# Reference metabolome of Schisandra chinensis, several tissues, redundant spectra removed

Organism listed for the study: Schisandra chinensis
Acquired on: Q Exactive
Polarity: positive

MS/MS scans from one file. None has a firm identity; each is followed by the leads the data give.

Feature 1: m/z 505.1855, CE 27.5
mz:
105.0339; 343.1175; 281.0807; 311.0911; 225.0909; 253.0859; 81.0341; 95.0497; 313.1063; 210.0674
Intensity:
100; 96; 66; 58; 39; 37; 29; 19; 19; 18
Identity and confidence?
Ion formula probably C29H29O8+. Estimated probability 0.78.
Peaks:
  m/z 343.1175 C19H19O6+
  m/z 311.0911 C18H15O5+
  m/z 281.0807 C17H13O4+
  m/z 253.0859 C16H13O3+
  m/z 225.0909 C15H13O2+
  m/z 210.0674 C14H10O2+•
  m/z 105.0339 C7H5O+
  m/z 95.0497 C6H7O+
  m/z 81.0341 C5H5O+

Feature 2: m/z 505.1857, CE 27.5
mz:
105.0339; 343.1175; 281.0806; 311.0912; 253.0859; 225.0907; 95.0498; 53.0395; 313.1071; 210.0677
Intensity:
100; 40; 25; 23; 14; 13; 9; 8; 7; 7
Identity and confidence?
Ion formula probably C29H29O8+. Estimated probability 0.78.
Peaks:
  m/z 343.1175 C19H19O6+
  m/z 313.1071 C18H17O5+
  m/z 311.0912 C18H15O5+
  m/z 281.0806 C17H13O4+
  m/z 253.0859 C16H13O3+
  m/z 225.0907 C15H13O2+
  m/z 105.0339 C7H5O+
  m/z 95.0498 C6H7O+
  m/z 53.0395 C4H5+

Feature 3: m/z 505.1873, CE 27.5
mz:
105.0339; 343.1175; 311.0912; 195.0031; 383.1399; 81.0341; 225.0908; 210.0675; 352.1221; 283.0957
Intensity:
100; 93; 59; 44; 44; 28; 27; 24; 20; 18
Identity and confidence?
Ion formula probably C29H29O8+. Estimated probability 0.78.
Peaks:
  m/z 343.1175 C19H19O6+
  m/z 311.0912 C18H15O5+
  m/z 225.0908 C15H13O2+
  m/z 210.0675 C14H10O2+•
  m/z 105.0339 C7H5O+
  m/z 81.0341 C5H5O+

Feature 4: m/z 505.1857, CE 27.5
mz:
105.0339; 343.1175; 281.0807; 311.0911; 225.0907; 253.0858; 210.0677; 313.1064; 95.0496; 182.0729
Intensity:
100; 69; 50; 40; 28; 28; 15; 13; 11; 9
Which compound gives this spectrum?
Ion formula probably C29H29O8+. Estimated probability 0.78.
Peaks:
  m/z 343.1175 C19H19O6+
  m/z 311.0911 C18H15O5+
  m/z 281.0807 C17H13O4+
  m/z 253.0858 C16H13O3+
  m/z 225.0907 C15H13O2+
  m/z 210.0677 C14H10O2+•
  m/z 105.0339 C7H5O+
  m/z 95.0496 C6H7O+

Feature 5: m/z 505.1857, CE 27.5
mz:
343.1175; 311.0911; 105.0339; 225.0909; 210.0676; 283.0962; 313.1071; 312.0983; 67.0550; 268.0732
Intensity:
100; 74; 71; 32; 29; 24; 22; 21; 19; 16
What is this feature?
Ion formula probably C29H29O8+. Estimated probability 0.78.
Peaks:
  m/z 343.1175 C19H19O6+
  m/z 313.1071 C18H17O5+
  m/z 311.0911 C18H15O5+
  m/z 283.0962 C17H15O4+
  m/z 268.0732 C16H12O4+•
  m/z 225.0909 C15H13O2+
  m/z 210.0676 C14H10O2+•
  m/z 105.0339 C7H5O+
  m/z 67.0550 C5H7+

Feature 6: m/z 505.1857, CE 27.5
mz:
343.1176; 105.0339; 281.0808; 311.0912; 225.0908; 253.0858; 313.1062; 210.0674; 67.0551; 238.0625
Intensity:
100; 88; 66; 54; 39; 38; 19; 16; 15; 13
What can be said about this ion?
Ion formula probably C29H29O8+. Estimated probability 0.78.
Peaks:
  m/z 343.1176 C19H19O6+
  m/z 311.0912 C18H15O5+
  m/z 281.0808 C17H13O4+
  m/z 253.0858 C16H13O3+
  m/z 238.0625 C15H10O3+•
  m/z 225.0908 C15H13O2+
  m/z 210.0674 C14H10O2+•
  m/z 105.0339 C7H5O+
  m/z 67.0551 C5H7+

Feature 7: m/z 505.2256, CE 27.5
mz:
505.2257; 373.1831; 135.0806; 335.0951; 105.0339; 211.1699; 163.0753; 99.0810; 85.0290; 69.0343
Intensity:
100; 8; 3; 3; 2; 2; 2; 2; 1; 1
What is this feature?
Ion formula probably C21H38NaO12+. Estimated probability 0.60.
Peaks:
  m/z 505.2257 C21H38NaO12+ (precursor)
  m/z 373.1831 C16H30NaO8+
  m/z 335.0951 C11H20NaO10+
  m/z 211.1699 C13H23O2+
  m/z 163.0753 C10H11O2+
  m/z 135.0806 C9H11O+
  m/z 105.0339 C7H5O+
  m/z 99.0810 C6H11O+
  m/z 85.0290 C4H5O2+
  m/z 69.0343 C4H5O+

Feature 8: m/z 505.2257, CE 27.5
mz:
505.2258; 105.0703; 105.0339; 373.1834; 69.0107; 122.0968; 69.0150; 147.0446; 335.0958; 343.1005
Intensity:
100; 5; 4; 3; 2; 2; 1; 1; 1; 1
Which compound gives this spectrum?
Mass differences fit C5H8O4 to 373.1834. Low-mass fragments fit 122.0968 C8H12N+, 105.0703 C8H9+. Formula: undetermined. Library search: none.

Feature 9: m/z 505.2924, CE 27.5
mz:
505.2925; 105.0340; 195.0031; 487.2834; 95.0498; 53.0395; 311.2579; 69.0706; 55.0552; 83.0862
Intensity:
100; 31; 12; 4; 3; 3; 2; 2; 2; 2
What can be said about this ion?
Mass differences fit H2O to 487.2834. Low-mass fragments fit 95.0498 C6H7O+, 83.0862 C6H11+. Formula: undetermined. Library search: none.

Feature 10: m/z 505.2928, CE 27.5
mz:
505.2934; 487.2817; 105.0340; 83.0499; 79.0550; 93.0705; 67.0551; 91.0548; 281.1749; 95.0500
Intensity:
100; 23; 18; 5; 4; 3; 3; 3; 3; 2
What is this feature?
Ion formula probably C30H42NaO5+. Estimated probability 0.60.
Peaks:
  m/z 505.2934 C30H42NaO5+ (precursor)
  m/z 487.2817 C30H40NaO4+
  m/z 281.1749 C16H25O4+
  m/z 105.0340 C7H5O+
  m/z 95.0500 C6H7O+
  m/z 93.0705 C7H9+
  m/z 91.0548 C7H7+
  m/z 83.0499 C5H7O+
  m/z 79.0550 C6H7+
  m/z 67.0551 C5H7+

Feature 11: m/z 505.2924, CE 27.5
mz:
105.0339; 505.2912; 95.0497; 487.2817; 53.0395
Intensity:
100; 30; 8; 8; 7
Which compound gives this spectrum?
Low-mass fragments fit 95.0497 C6H7O+. Tentative formulas, best first: C30H42NaO5+ (score 0.29, explains 68%); C27H41N2O7+ (score 0.15, explains 68%). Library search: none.

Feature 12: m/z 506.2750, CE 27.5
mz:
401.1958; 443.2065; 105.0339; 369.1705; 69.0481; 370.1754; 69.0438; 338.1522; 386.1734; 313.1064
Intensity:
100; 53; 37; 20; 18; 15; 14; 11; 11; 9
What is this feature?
Ion formula probably C27H40NO8+. Estimated probability 0.79.
Peaks:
  m/z 443.2065 C25H31O7+
  m/z 401.1958 C23H29O6+
  m/z 386.1734 C22H26O6+•
  m/z 105.0339 C7H5O+

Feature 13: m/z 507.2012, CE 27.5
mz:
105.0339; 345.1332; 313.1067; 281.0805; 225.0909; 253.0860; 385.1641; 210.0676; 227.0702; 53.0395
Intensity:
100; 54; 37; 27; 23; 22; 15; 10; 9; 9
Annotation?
Ion formula probably C29H31O8+. Estimated probability 0.81.
Peaks:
  m/z 385.1641 C22H25O6+
  m/z 345.1332 C19H21O6+
  m/z 313.1067 C18H17O5+
  m/z 281.0805 C17H13O4+
  m/z 253.0860 C16H13O3+
  m/z 227.0702 C14H11O3+
  m/z 225.0909 C15H13O2+
  m/z 105.0339 C7H5O+
  m/z 53.0395 C4H5+

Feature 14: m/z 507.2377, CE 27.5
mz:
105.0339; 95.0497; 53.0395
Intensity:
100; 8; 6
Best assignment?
Ion formula probably C30H35O7+. Estimated probability 0.73.
Peaks:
  m/z 105.0339 C7H5O+
  m/z 95.0497 C6H7O+
  m/z 53.0395 C4H5+

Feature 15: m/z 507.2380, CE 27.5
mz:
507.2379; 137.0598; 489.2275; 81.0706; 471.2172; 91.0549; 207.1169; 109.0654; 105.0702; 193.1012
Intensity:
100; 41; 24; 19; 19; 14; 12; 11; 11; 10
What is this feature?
Likely formula C30H34O7 ([M+H]+, ion C30H35O7+). Estimated probability 0.84.
Peaks:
  m/z 507.2379 C30H35O7+ (precursor)
  m/z 489.2275 C30H33O6+
  m/z 471.2172 C30H31O5+
  m/z 207.1169 C16H15+
  m/z 193.1012 C15H13+
  m/z 137.0598 C8H9O2+
  m/z 109.0654 C7H9O+
  m/z 105.0702 C8H9+
  m/z 91.0549 C7H7+
  m/z 81.0706 C6H9+

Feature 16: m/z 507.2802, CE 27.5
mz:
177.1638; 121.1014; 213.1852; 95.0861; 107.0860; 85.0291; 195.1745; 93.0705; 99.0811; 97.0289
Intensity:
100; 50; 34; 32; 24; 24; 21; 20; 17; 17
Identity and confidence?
Likely formula C24H42O11 ([M+H]+, ion C24H43O11+). Estimated probability 0.85.
Peaks:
  m/z 213.1852 C13H25O2+
  m/z 195.1745 C13H23O+
  m/z 177.1638 C13H21+
  m/z 121.1014 C9H13+
  m/z 107.0860 C8H11+
  m/z 99.0811 C6H11O+
  m/z 97.0289 C5H5O2+
  m/z 95.0861 C7H11+
  m/z 93.0705 C7H9+
  m/z 85.0291 C4H5O2+

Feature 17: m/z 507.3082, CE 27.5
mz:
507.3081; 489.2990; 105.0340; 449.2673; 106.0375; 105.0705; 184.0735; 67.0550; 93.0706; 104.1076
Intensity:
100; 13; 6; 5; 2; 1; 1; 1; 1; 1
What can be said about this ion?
Ion formula probably C30H44NaO5+. Estimated probability 0.84.
Peaks:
  m/z 507.3081 C30H44NaO5+ (precursor)
  m/z 489.2990 C30H42NaO4+
  m/z 449.2673 C27H38NaO4+
  m/z 184.0735 C9H12O4+•
  m/z 105.0705 C8H9+
  m/z 105.0340 C7H5O+
  m/z 93.0706 C7H9+
  m/z 67.0550 C5H7+

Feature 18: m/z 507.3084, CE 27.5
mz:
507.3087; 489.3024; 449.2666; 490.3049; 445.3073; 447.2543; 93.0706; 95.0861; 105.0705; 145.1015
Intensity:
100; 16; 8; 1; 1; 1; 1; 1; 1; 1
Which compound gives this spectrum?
Likely formula C30H44O5 ([M+Na]+, ion C30H44NaO5+).

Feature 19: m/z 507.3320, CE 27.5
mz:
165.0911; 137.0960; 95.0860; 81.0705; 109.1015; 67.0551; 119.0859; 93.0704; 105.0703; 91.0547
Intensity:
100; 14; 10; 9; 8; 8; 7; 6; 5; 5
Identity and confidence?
Likely formula C29H46O7 ([M+H]+, ion C29H47O7+). Class: Prenol lipids. Estimated probability 0.79.
Peaks:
  m/z 165.0911 C10H13O2+
  m/z 137.0960 C9H13O+
  m/z 119.0859 C9H11+
  m/z 109.1015 C8H13+
  m/z 105.0703 C8H9+
  m/z 95.0860 C7H11+
  m/z 93.0704 C7H9+
  m/z 91.0547 C7H7+
  m/z 81.0705 C6H9+
  m/z 67.0551 C5H7+

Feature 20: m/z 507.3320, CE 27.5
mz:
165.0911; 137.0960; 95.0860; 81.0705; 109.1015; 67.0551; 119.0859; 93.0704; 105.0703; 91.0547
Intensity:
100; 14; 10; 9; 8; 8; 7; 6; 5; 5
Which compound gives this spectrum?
Likely formula C29H46O7 ([M+H]+, ion C29H47O7+). Class: Prenol lipids. Estimated probability 0.79.
Peaks:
  m/z 165.0911 C10H13O2+
  m/z 137.0960 C9H13O+
  m/z 119.0859 C9H11+
  m/z 109.1015 C8H13+
  m/z 105.0703 C8H9+
  m/z 95.0860 C7H11+
  m/z 93.0704 C7H9+
  m/z 91.0547 C7H7+
  m/z 81.0705 C6H9+
  m/z 67.0551 C5H7+

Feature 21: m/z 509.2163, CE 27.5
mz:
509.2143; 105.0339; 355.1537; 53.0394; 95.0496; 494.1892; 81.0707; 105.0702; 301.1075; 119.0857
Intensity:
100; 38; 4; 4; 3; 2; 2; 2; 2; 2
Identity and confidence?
Low-mass fragments fit 95.0496 C6H7O+. Formula: undetermined. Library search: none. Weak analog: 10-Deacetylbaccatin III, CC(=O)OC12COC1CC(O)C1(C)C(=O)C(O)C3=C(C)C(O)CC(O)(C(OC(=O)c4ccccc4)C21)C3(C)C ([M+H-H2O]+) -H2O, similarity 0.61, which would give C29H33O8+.

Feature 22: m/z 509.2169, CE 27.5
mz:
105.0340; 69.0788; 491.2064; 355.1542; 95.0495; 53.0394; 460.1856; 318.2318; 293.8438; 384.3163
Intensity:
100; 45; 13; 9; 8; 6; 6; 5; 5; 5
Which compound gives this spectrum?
Ion formula probably C29H33O8+. Estimated probability 0.83.
Peaks:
  m/z 491.2064 C29H31O7+
  m/z 355.1542 C21H23O5+
  m/z 105.0340 C7H5O+
  m/z 95.0495 C6H7O+
  m/z 53.0394 C4H5+

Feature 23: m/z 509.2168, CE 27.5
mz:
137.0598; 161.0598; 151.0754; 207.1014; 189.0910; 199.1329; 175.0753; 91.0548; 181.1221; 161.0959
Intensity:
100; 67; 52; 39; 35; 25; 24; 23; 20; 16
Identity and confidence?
Likely formula C29H32O8 ([M+H]+, ion C29H33O8+). Estimated probability 0.77.
Peaks:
  m/z 207.1014 C12H15O3+
  m/z 199.1329 C11H19O3+
  m/z 189.0910 C12H13O2+
  m/z 181.1221 C11H17O2+
  m/z 175.0753 C11H11O2+
  m/z 161.0959 C11H13O+
  m/z 161.0598 C10H9O2+
  m/z 151.0754 C9H11O2+
  m/z 137.0598 C8H9O2+
  m/z 91.0548 C7H7+

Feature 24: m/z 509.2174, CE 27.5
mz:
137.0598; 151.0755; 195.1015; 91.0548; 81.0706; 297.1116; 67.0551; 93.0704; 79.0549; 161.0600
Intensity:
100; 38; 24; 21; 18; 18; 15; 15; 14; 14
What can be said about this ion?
Ion formula probably C29H33O8+. Estimated probability 0.81.
Peaks:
  m/z 195.1015 C11H15O3+
  m/z 161.0600 C10H9O2+
  m/z 151.0755 C9H11O2+
  m/z 137.0598 C8H9O2+
  m/z 93.0704 C7H9+
  m/z 91.0548 C7H7+
  m/z 81.0706 C6H9+
  m/z 79.0549 C6H7+
  m/z 67.0551 C5H7+

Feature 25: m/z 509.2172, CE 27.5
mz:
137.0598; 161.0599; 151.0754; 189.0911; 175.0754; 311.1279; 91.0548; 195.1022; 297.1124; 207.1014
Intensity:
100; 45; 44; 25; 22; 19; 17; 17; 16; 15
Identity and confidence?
Likely formula C29H32O8 ([M+H]+, ion C29H33O8+). Estimated probability 0.82.
Peaks:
  m/z 311.1279 C19H19O4+
  m/z 297.1124 C18H17O4+
  m/z 207.1014 C12H15O3+
  m/z 195.1022 C11H15O3+
  m/z 189.0911 C12H13O2+
  m/z 175.0754 C11H11O2+
  m/z 161.0599 C10H9O2+
  m/z 151.0754 C9H11O2+
  m/z 137.0598 C8H9O2+
  m/z 91.0548 C7H7+

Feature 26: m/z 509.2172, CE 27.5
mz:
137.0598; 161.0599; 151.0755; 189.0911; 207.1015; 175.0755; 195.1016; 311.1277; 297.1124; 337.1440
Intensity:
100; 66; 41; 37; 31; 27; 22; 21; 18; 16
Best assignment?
Likely formula C29H32O8 ([M+H]+, ion C29H33O8+). Estimated probability 0.83.
Peaks:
  m/z 337.1440 C21H21O4+
  m/z 311.1277 C19H19O4+
  m/z 297.1124 C18H17O4+
  m/z 207.1015 C12H15O3+
  m/z 195.1016 C11H15O3+
  m/z 189.0911 C12H13O2+
  m/z 175.0755 C11H11O2+
  m/z 161.0599 C10H9O2+
  m/z 151.0755 C9H11O2+
  m/z 137.0598 C8H9O2+

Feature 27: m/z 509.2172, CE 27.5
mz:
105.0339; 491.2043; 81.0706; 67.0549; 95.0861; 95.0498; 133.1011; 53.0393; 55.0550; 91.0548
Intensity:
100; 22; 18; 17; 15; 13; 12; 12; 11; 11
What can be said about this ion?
Ion formula probably C29H33O8+. Estimated probability 0.88.
Peaks:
  m/z 133.1011 C10H13+
  m/z 105.0339 C7H5O+
  m/z 95.0861 C7H11+
  m/z 95.0498 C6H7O+
  m/z 91.0548 C7H7+
  m/z 81.0706 C6H9+
  m/z 67.0549 C5H7+
  m/z 55.0550 C4H7+
  m/z 53.0393 C4H5+

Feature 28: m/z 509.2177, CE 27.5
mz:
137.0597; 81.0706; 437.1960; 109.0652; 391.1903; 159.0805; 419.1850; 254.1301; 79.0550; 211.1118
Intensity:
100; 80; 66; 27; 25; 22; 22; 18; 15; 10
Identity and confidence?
Ion formula probably C29H33O8+. Estimated probability 0.70.
Peaks:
  m/z 437.1960 C26H29O6+
  m/z 419.1850 C26H27O5+
  m/z 391.1903 C25H27O4+
  m/z 254.1301 C17H18O2+•
  m/z 211.1118 C15H15O+
  m/z 159.0805 C11H11O+
  m/z 137.0597 C8H9O2+
  m/z 109.0652 C7H9O+
  m/z 81.0706 C6H9+
  m/z 79.0550 C6H7+

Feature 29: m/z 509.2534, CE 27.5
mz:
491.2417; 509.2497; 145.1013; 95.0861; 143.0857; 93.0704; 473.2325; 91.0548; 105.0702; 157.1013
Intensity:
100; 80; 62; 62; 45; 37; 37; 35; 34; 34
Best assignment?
Mass differences fit 2 H2O to 473.2325. Low-mass fragments fit 157.1013 C12H13+, 145.1013 C11H13+, 143.0857 C11H11+, 105.0702 C8H9+, 95.0861 C7H11+, 93.0704 C7H9+, 91.0548 C7H7+. Commonly read as 91.0548 (benzyl or tropylium), though other structures fit. Formula: undetermined. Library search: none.

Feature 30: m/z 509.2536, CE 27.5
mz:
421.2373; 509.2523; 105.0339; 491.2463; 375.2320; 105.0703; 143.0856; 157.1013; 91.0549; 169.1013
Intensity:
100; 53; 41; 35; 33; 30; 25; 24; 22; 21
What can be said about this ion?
Ion formula probably C30H37O7+. Estimated probability 0.78.
Peaks:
  m/z 509.2523 C30H37O7+ (precursor)
  m/z 421.2373 C27H33O4+
  m/z 375.2320 C26H31O2+
  m/z 169.1013 C13H13+
  m/z 157.1013 C12H13+
  m/z 143.0856 C11H11+
  m/z 105.0703 C8H9+
  m/z 105.0339 C7H5O+
  m/z 91.0549 C7H7+
